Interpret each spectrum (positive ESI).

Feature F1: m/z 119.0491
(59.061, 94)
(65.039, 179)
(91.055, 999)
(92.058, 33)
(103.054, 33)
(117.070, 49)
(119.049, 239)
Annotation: The ion is C8H7O+. CE 27.5.
Chance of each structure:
  Phenylacetic acid, O=C(O)Cc1ccccc1 as [M+H-H2O]+: 0.30
  4-ethenylidenecyclohexa-2,5-dien-1-one, C=C=C1C=CC(=O)C=C1 as [M+H]+: 0.04
  none of these: 0.66
Peak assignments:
  m/z 65.039 C5H5+ loss of C3H2O
  m/z 91.055 C7H7+ loss of CO
  m/z 119.049 C8H7O+ precursor

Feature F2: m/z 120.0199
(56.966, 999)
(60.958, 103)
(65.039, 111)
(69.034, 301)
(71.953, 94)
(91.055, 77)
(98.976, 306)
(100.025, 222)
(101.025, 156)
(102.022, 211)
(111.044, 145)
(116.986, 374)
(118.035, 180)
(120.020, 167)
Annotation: No confident formula. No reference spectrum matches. CE 27.5.

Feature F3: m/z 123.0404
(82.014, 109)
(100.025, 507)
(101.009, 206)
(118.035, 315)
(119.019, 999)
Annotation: Probably not a sample metabolite as such: magnesium adduct ion, MgC4H7N2O+. CE 27.5.

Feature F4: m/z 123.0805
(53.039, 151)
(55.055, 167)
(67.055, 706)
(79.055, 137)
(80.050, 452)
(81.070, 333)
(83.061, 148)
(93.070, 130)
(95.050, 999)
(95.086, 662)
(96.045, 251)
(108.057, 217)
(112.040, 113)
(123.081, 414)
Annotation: Ion C8H11O+, likely [M+H]+ of C8H10O; structure open. CE 27.5.
Peak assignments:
  m/z 53.039 C4H5+ loss of C4H6O
  m/z 55.055 C4H7+ loss of C4H4O
  m/z 67.055 C5H7+ loss of C3H4O
  m/z 79.055 C6H7+ loss of C2H4O
  m/z 81.070 C6H9+ loss of C2H2O
  m/z 93.070 C7H9+ loss of CH2O
  m/z 95.050 C6H7O+ loss of C2H4
  m/z 95.086 C7H11+ loss of CO
  m/z 108.057 C7H8O+•
  m/z 123.081 C8H11O+ precursor

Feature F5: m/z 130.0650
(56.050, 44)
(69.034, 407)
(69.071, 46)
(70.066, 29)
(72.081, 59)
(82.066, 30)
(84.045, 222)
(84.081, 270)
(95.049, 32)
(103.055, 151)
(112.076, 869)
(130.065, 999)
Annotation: Ion formula probably C9H8N+. The call may need more than this one scan. Some main peaks are unassigned, so the spectrum may be mixed. CE 27.5.

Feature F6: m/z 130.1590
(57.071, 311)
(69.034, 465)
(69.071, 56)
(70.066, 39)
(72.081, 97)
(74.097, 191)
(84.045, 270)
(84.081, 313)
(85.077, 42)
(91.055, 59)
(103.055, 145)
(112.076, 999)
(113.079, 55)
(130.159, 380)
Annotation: The ion is C8H20N+. Some main peaks are unassigned, so the spectrum may be mixed. CE 27.5.

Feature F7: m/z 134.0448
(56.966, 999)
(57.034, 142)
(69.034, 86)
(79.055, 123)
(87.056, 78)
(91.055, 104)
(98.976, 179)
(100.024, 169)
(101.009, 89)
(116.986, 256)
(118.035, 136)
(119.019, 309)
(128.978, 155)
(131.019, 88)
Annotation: Small ions: 69.034 C4H5O+. No confident formula. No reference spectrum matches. CE 27.5.

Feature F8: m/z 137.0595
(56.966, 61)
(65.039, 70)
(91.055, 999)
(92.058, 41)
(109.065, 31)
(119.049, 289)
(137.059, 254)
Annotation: Ion C8H9O2+, likely [M+H]+ of C8H8O2; structure open. CE 27.5.
Chance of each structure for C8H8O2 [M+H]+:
  3,4-Dihydroxystyrene, C=Cc1ccc(O)c(O)c1: 0.16
  2-hydroxy-3-methylcyclohepta-2,4,6-trien-1-one, Cc1ccccc(=O)c1O: 0.04
  2'-Hydroxyacetophenone, CC(=O)c1ccccc1O: 0.03
  Phenylacetic acid, O=C(O)Cc1ccccc1: 0.03
  none of these: 0.74
Peak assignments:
  m/z 65.039 C5H5+ loss of C3H4O2
  m/z 91.055 C7H7+ loss of CH2O2
  m/z 119.049 C8H7O+ loss of H2O
  m/z 137.059 C8H9O2+ precursor

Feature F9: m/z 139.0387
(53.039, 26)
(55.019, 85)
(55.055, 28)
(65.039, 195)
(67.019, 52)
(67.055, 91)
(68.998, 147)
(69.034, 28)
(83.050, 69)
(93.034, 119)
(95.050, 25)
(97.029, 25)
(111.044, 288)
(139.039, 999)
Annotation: Ion C7H7O3+, likely [M+H]+ of C7H6O3; structure open. CE 27.5.
Chance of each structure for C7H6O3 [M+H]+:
  3,6-dihydroxycyclohepta-2,4,6-trien-1-one, O=c1cc(O)ccc(O)c1: 0.14
  6-methyl-4-oxopyran-2-carbaldehyde, Cc1cc(=O)cc(C=O)o1: 0.10
  2-ethenyl-3-hydroxypyran-4-one, C=Cc1occc(=O)c1O: 0.06
  3-ethenyl-4-hydroxypyran-2-one, C=Cc1c(O)ccoc1=O: 0.04
  none of these: 0.66
Peak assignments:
  m/z 53.039 C4H5+ loss of C3H2O3
  m/z 55.019 C3H3O+ loss of C4H4O2
  m/z 55.055 C4H7+ loss of C3O3
  m/z 65.039 C5H5+ loss of C2H2O3
  m/z 67.019 C4H3O+ loss of C3H4O2
  m/z 67.055 C5H7+ loss of C2O3
  m/z 68.998 C3HO2+ loss of C4H6O
  m/z 69.034 C4H5O+ loss of C3H2O2
  m/z 83.050 C5H7O+ loss of C2O2
  m/z 93.034 C6H5O+ loss of CH2O2
  m/z 95.050 C6H7O+ loss of CO2
  m/z 97.029 C5H5O2+ loss of C2H2O
  m/z 111.044 C6H7O2+ loss of CO
  m/z 139.039 C7H7O3+ precursor

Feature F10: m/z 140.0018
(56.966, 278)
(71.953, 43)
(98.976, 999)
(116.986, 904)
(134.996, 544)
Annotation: Likely inorganic or metal-containing ion. CE 27.5.

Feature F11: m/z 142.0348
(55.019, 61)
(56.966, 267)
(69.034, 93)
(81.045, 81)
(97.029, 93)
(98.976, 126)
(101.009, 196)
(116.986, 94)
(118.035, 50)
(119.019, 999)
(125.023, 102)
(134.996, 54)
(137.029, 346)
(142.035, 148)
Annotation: Probably not a sample metabolite as such: magnesium adduct ion, MgC4H8NO3+. CE 27.5.

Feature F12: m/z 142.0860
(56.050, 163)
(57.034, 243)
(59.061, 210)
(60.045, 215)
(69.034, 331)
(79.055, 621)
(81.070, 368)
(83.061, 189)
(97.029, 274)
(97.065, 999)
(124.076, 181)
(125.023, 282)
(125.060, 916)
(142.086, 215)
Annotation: Ion C7H12NO2+, likely [M+H]+ of C7H11NO2; structure open. CE 27.5.
Chance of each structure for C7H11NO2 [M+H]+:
  Icofungipen, C=C1CC(N)C(C(=O)O)C1: 0.14
  2-methyl-4-oxohex-2-enamide, CCC(=O)C=C(C)C(N)=O: 0.04
  none of these: 0.82
Peak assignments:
  m/z 56.050 C3H6N+ loss of C4H6O2
  m/z 57.034 C3H5O+ loss of C4H7NO
  m/z 60.045 C2H6NO+ loss of C5H6O
  m/z 69.034 C4H5O+ loss of C3H7NO
  m/z 79.055 C6H7+ loss of CH5NO2
  m/z 81.070 C6H9+ loss of CH3NO2
  m/z 97.029 C5H5O2+ loss of C2H7N
  m/z 97.065 C6H9O+ loss of CH3NO
  m/z 124.076 C7H10NO+ loss of H2O
  m/z 125.060 C7H9O2+ loss of NH3
  m/z 142.086 C7H12NO2+ precursor

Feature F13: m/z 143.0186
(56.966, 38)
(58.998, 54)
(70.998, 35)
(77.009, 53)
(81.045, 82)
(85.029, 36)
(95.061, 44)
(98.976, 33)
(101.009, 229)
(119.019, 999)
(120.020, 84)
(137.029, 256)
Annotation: Probably not a sample metabolite as such: magnesium adduct ion, MgC4H7O4+. CE 27.5.

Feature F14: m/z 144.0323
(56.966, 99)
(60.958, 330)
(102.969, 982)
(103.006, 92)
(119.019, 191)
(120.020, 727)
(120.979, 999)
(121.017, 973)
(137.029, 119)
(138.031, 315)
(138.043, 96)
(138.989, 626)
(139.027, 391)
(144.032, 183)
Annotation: No confident formula. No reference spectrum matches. CE 27.5.

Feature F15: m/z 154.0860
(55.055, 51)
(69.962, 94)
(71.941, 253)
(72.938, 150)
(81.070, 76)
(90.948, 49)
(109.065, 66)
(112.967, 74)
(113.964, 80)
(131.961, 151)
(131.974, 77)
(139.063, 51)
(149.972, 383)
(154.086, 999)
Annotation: Ion formula probably C8H12NO2+. CE 27.5.

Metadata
Organism listed for the study: Dioscorea bulbifera
Instrument: Q Exactive
Title: Reference metabolome of Dioscorea bulbifera, several tissues, redundant spectra removed
